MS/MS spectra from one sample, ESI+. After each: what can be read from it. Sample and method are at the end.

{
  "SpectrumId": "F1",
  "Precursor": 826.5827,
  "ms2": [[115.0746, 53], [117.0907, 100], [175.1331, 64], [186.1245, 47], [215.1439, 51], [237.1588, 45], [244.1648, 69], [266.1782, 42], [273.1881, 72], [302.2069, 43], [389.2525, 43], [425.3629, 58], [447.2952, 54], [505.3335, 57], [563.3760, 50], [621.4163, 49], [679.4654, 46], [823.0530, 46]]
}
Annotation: Fragments with one fitting formula: 117.0907 C6H13O2+. Retention time: 505 s.

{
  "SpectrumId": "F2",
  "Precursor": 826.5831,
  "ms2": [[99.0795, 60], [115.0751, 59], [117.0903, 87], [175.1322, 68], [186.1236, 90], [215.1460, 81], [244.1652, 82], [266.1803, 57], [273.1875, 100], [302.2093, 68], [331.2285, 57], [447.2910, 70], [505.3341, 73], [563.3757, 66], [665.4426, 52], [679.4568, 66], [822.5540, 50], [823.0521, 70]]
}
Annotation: Fragments with one fitting formula: 115.0751 C6H11O2+. Retention time: 505 s.

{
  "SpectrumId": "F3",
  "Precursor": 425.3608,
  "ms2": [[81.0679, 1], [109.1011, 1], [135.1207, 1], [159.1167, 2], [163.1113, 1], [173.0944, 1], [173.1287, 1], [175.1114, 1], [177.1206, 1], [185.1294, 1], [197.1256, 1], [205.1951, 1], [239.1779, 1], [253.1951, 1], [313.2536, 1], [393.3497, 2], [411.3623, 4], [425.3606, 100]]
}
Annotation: Composition C24H50NaO4+; not identified further. This ion alone may not settle the call. Retention time: 505 s.

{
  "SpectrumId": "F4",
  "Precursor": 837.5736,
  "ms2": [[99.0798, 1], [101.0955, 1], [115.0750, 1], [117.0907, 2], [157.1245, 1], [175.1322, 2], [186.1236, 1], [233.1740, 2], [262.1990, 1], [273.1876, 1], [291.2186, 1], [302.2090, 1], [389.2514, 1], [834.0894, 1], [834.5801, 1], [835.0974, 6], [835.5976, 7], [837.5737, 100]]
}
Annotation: Fragments with one fitting formula: 117.0907 C6H13O2+, 115.0750 C6H11O2+. Retention time: 506 s.

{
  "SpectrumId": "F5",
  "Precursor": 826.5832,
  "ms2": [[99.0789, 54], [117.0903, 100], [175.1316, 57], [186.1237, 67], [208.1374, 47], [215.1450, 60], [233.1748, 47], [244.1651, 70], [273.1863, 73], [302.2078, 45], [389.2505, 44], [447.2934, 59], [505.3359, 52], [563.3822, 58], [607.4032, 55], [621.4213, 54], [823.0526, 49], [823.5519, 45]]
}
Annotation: No confident match or formula. Retention time: 506 s.

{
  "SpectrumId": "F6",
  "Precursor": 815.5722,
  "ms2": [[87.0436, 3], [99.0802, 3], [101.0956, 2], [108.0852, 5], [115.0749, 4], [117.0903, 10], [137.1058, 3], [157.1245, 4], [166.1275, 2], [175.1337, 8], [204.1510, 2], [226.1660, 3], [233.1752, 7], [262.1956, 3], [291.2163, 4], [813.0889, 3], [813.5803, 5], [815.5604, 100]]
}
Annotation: Fragments with one fitting formula: 99.0802 C6H11O+, 87.0436 C4H7O2+. Retention time: 506 s.

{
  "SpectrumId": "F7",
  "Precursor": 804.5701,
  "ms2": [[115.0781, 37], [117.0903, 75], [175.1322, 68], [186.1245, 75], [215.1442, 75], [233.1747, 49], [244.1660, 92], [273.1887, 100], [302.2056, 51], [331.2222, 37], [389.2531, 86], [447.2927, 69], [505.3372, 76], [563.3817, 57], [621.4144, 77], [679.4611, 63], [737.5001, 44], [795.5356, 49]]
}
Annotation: Unknown. Retention time: 506 s.

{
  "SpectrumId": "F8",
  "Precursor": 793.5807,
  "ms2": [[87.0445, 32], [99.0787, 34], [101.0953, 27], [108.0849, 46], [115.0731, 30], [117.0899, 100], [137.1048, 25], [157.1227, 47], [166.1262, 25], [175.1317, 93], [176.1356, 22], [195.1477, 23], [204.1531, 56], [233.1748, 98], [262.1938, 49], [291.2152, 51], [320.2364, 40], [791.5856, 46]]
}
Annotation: Fragments with one fitting formula: 157.1227 C9H17O2+, 87.0445 C4H7O2+. Retention time: 506 s.

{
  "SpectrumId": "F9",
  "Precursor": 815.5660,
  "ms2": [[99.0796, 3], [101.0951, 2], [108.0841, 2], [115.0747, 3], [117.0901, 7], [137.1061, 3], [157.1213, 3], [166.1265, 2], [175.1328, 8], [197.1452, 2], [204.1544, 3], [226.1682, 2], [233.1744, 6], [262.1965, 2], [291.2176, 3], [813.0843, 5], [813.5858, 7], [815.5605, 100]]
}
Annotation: No annotation. Retention time: 507 s.

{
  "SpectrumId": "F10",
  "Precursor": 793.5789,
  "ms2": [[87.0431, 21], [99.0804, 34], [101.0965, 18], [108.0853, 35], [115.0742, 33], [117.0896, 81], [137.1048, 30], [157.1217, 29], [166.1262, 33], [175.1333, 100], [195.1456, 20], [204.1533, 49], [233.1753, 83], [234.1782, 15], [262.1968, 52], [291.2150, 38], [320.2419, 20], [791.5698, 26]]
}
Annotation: Fragments with one fitting formula: 101.0965 C6H13O+, 99.0804 C6H11O+. Retention time: 507 s.

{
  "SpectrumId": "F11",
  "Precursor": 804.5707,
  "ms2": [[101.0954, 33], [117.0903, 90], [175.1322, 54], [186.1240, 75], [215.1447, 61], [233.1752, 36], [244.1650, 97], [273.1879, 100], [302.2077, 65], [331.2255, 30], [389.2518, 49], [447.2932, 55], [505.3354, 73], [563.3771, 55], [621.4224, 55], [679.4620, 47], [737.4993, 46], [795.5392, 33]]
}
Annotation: No confident match or formula. Retention time: 508 s.

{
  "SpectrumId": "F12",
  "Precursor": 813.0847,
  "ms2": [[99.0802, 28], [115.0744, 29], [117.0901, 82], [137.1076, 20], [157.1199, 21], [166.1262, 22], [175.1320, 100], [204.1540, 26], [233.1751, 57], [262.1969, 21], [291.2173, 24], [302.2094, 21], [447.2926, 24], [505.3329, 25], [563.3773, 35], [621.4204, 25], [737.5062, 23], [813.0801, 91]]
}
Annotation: Fragments with one fitting formula: 137.1076 C8H13N2+, 99.0802 C6H11O+. Retention time: 508 s.

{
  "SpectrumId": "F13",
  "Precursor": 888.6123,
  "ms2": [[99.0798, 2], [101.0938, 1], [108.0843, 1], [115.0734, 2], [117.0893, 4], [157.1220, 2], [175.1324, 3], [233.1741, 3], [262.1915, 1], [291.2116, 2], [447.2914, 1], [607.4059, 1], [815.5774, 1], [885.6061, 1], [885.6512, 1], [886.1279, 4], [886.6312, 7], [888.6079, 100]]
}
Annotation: Fragments with one fitting formula: 157.1220 C9H17O2+. Retention time: 510 s.

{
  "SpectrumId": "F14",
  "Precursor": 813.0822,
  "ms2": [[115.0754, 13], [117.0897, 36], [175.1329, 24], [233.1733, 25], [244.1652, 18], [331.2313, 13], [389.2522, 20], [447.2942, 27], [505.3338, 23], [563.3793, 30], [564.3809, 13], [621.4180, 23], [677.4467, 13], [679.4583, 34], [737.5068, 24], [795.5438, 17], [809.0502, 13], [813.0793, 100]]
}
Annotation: Fragments with one fitting formula: 115.0754 C6H11O2+. Retention time: 510 s.

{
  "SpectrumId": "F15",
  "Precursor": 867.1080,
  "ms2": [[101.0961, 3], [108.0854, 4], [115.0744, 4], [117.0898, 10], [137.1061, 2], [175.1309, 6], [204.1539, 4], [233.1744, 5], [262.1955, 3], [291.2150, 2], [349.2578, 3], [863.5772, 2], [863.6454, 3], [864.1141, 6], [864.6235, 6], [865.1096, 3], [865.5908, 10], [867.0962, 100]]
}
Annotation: Fragments with one fitting formula: 101.0961 C6H13O+. Retention time: 511 s.

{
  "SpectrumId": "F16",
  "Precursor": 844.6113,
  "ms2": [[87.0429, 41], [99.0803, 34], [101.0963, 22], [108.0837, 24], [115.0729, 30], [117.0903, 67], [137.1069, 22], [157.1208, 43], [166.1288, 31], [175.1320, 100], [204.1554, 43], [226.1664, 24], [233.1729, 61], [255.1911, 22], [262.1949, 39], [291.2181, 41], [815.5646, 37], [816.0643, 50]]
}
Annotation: Fragments with one fitting formula: 137.1069 C8H13N2+, 101.0963 C6H13O+, 99.0803 C6H11O+. Retention time: 513 s.

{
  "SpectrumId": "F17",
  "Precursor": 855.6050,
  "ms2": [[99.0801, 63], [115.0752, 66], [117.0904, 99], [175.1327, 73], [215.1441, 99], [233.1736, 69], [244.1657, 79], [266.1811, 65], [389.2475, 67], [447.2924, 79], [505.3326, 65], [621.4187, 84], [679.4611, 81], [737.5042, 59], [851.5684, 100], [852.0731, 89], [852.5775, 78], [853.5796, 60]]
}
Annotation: Fragments with one fitting formula: 115.0752 C6H11O2+, 99.0801 C6H11O+. Retention time: 514 s.

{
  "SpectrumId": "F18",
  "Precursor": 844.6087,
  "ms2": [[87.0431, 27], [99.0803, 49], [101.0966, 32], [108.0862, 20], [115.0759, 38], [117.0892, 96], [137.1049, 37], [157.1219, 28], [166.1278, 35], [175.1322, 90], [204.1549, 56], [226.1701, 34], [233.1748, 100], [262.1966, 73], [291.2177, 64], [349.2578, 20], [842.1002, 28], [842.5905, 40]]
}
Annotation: Fragments with one fitting formula: 157.1219 C9H17O2+, 115.0759 C6H11O2+, 101.0966 C6H13O+, 99.0803 C6H11O+. Retention time: 514 s.

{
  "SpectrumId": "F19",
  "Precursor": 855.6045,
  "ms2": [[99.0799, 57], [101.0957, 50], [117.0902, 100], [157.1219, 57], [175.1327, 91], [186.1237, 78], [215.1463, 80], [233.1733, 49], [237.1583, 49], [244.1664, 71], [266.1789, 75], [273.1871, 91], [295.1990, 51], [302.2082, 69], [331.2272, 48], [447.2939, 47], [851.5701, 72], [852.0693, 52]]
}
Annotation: Fragments with one fitting formula: 157.1219 C9H17O2+, 101.0957 C6H13O+. Retention time: 515 s.

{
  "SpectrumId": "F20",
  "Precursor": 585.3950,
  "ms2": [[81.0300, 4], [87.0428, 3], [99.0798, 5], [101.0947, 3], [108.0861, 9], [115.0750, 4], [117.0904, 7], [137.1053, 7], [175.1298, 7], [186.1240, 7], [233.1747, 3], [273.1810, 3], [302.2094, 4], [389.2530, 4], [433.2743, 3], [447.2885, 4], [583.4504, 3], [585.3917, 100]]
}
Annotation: Fragments with one fitting formula: 115.0750 C6H11O2+. Retention time: 515 s.

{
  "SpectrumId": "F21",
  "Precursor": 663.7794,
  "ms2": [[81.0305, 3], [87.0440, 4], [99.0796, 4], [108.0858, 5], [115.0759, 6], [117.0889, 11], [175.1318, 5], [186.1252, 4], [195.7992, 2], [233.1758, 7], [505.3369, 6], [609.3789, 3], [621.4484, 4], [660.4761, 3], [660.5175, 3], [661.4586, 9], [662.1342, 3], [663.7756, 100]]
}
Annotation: Fragments with one fitting formula: 115.0759 C6H11O2+, 87.0440 C4H7O2+. Retention time: 515 s.

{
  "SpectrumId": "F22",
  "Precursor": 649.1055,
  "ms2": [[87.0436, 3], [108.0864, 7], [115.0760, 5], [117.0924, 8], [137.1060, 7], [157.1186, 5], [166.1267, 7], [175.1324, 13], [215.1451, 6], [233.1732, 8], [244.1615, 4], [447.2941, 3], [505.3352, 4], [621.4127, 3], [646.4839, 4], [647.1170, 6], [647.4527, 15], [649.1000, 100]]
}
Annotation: Fragments with one fitting formula: 87.0436 C4H7O2+. Retention time: 517 s.

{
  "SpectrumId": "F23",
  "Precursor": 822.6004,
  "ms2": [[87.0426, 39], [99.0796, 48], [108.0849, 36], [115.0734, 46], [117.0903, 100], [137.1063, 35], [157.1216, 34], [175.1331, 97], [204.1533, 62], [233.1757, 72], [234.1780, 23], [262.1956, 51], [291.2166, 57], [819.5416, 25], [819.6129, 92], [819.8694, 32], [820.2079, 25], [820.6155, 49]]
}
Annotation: Best ion formula, uncertain: C47H85NO8P+. This scan alone may not settle the call. Retention time: 517 s.

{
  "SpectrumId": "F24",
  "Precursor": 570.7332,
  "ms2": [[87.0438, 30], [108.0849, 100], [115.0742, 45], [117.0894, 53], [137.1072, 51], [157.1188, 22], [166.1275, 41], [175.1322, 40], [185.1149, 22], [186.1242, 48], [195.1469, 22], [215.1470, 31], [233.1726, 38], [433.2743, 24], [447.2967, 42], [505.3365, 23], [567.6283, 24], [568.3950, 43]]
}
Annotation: Fragments with one fitting formula: 137.1072 C8H13N2+, 87.0438 C4H7O2+. Retention time: 517 s.

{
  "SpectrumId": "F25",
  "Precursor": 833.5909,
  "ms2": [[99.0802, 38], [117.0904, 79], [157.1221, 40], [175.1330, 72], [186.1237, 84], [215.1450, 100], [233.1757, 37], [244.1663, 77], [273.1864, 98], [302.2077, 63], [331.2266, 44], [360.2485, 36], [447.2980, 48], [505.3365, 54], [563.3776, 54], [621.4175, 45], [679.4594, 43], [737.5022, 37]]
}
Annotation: Fragments with one fitting formula: 157.1221 C9H17O2+, 99.0802 C6H11O+. Retention time: 517 s.
